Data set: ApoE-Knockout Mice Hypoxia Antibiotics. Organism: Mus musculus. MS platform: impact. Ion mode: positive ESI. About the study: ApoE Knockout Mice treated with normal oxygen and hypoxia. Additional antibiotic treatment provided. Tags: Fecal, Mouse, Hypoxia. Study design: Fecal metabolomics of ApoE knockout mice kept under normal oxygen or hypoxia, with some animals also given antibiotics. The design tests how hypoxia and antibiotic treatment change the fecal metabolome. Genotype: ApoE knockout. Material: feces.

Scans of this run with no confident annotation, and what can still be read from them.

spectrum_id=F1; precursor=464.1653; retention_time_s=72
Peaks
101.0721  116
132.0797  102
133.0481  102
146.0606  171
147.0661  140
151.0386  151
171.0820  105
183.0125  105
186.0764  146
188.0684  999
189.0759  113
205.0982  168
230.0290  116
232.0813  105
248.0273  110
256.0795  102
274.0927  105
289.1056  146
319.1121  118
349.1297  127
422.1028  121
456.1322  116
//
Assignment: By mass alone: 132.0797 C9H10N+.

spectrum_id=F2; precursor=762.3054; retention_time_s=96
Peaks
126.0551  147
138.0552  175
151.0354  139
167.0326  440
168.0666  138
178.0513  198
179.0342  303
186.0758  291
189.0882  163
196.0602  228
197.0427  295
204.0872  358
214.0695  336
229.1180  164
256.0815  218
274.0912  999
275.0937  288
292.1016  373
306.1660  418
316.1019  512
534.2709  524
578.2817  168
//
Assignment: By mass alone: 138.0552 C7H8NO2+, 126.0551 C6H8NO2+.

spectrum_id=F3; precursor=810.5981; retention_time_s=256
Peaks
76.0163  68
86.0982  88
93.0688  64 C7H9+
104.1059  66 C5H14NO+
146.9795  252
148.0774  59
156.0402  59
184.0728  999 C5H15NO4P+
461.2631  64 C23H42O7P+
476.3014  64
487.2748  123
524.1939  57
546.3420  116
552.4352  59 C29H63NO6P+
603.5367  86
618.6215  59
621.3387  77
625.5159  99
627.5246  64
750.5125  88
751.5236  81 C43H76O8P+
752.5216  81 C42H75NO8P+
//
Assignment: C46H85NO8P+; most likely C46H84NO8P as [M+H]+. No structure assigned.

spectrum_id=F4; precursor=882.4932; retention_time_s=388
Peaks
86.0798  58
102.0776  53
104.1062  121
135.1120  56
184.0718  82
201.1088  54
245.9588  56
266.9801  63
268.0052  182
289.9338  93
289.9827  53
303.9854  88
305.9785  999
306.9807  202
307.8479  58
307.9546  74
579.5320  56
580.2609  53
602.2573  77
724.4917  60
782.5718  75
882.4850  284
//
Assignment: By mass alone: 135.1120 C5H15N2O2+, 104.1062 C5H14NO+.
